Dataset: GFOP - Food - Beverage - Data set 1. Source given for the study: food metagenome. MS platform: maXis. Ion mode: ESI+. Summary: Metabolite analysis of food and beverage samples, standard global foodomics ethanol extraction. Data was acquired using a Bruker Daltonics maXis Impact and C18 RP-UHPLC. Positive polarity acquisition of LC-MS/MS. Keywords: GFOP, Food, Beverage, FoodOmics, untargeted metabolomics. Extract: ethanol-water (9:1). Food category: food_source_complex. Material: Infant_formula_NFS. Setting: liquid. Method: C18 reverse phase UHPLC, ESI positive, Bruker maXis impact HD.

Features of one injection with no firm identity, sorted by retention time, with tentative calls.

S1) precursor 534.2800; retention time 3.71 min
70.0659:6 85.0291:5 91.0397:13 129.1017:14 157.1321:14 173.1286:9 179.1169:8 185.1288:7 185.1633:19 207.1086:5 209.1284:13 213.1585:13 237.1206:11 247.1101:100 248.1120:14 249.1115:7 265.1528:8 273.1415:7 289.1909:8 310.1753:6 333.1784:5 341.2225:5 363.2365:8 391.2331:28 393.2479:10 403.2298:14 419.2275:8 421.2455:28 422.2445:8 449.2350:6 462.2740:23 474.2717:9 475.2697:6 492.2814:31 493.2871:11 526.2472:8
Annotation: By mass alone: 85.0291 C4H5O2+, 70.0659 C4H8N+.

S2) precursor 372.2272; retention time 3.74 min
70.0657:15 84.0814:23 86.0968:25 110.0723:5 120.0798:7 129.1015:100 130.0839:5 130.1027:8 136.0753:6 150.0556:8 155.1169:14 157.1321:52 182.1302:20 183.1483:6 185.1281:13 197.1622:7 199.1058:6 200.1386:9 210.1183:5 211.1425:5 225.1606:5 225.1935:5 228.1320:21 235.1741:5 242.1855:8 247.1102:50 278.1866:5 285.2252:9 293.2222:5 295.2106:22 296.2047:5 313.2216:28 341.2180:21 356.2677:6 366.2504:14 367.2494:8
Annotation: By mass alone: 120.0798 C8H10N+, 86.0968 C5H12N+, 84.0814 C5H10N+, 70.0657 C4H8N+. Often a marker: 86.0968 (leucine or isoleucine immonium), 84.0814 (lysine or pipecolate immonium), 70.0657 (proline immonium); isomers are possible.

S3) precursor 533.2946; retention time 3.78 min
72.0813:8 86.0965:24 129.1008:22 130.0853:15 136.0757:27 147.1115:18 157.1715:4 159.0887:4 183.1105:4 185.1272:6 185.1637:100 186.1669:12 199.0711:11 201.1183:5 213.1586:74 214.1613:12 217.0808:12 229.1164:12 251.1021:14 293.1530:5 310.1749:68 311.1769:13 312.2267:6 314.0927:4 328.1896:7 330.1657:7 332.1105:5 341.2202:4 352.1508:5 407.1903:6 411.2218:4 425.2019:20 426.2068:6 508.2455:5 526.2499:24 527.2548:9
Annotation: By mass alone: 147.1115 C6H15N2O2+, 136.0757 C8H10NO+, 86.0965 C5H12N+, 72.0813 C4H10N+. Often a marker: 136.0757 (tyrosine immonium), 86.0965 (leucine or isoleucine immonium); isomers are possible.

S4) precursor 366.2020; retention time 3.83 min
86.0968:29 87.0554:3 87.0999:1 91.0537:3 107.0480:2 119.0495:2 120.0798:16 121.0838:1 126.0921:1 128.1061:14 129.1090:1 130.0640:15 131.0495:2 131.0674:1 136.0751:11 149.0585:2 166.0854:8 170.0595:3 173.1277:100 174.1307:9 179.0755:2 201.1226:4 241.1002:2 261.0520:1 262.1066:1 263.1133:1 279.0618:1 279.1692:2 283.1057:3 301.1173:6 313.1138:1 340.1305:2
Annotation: Tentatively Ser-Leu-Phe, CC(C)CC(NC(=O)C(N)CO)C(=O)NC(Cc1ccccc1)C(=O)O or a related isomer (C18H27N3O5, [M+H]+). Class: Polypeptides.
Fragment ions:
  86.0968 C5H12N+
  120.0798 C8H10N+
  128.1061 C7H14NO+
  130.0640 C9H8N+
  136.0751 C8H10NO+
  166.0854 C9H12NO2+
  173.1277 C8H17N2O2+
Structure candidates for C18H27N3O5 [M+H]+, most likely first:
  Ser-Leu-Phe, CC(C)CC(NC(=O)C(N)CO)C(=O)NC(Cc1ccccc1)C(=O)O, p=0.26
  Ser-Ile-Phe, CCC(C)C(NC(=O)C(N)CO)C(=O)NC(Cc1ccccc1)C(=O)O, p=0.07
  something else, p=0.67

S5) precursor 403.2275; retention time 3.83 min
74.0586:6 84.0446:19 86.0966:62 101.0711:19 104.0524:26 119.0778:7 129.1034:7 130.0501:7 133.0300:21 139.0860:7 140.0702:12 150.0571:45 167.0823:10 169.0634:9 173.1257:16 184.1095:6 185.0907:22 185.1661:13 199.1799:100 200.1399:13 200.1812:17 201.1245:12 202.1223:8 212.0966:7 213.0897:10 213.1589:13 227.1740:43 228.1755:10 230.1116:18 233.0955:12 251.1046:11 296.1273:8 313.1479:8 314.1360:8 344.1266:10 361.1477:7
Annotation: By mass alone: 130.0501 C5H8NO3+, 101.0711 C4H9N2O+, 86.0966 C5H12N+, 84.0446 C4H6NO+. Often a marker: 86.0966 (leucine or isoleucine immonium), 84.0446 (glutamate or glutamine fragment); isomers are possible.

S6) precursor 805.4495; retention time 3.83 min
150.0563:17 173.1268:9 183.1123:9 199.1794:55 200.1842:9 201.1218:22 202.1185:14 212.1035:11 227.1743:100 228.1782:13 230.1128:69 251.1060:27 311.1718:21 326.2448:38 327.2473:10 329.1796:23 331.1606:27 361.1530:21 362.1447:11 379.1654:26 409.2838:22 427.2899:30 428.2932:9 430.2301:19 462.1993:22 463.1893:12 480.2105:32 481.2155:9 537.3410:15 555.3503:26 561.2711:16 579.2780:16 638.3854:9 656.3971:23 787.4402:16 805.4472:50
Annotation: Precursor loses H2O to 787.4402.

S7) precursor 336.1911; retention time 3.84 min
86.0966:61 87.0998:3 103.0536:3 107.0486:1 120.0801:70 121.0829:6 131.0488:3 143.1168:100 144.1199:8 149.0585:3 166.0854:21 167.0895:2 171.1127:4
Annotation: Tentatively Gly-Leu-Phe, CC(C)CC(NC(=O)CN)C(=O)NC(Cc1ccccc1)C(=O)O or a related isomer (C17H25N3O4, [M+H]+).
Fragment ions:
  86.0966 C5H12N+
  120.0801 C8H10N+
  143.1168 C7H15N2O+
  166.0854 C9H12NO2+
Structure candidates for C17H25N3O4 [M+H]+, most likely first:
  Gly-Ile-Phe, CCC(C)C(NC(=O)CN)C(=O)NC(Cc1ccccc1)C(=O)O, p=0.22
  Gly-Leu-Phe, CC(C)CC(NC(=O)CN)C(=O)NC(Cc1ccccc1)C(=O)O, p=0.19
  something else, p=0.59

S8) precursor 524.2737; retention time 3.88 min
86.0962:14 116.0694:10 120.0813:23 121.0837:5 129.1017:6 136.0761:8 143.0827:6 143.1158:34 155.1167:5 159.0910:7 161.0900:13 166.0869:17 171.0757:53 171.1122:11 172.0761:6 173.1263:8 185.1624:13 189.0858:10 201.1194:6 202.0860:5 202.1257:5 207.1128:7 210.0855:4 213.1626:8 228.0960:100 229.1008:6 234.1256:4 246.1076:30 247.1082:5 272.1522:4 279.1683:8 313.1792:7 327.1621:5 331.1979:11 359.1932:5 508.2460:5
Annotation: C27H39N3NaO6+; most likely C27H39N3O6 as [M+Na]+. No structure assigned. Another ion of the same compound would help confirm this.
Fragment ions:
  86.0962 C5H12N+
  116.0694 C5H10NO2+
  120.0813 C8H10N+
  129.1017 C6H13N2O+
  136.0761 C8H10NO+
  155.1167 C8H15N2O+
  159.0910 C10H11N2+
  171.0757 C7H11N2O3+
  171.1122 C8H15N2O2+
  189.0858 C7H13N2O4+
  201.1194 C7H18N2NaO3+
  202.0860 C12H12NO2+
  213.1626 C16H21+
  313.1792 C20H25O3+
  331.1979 C17H28N2NaO3+
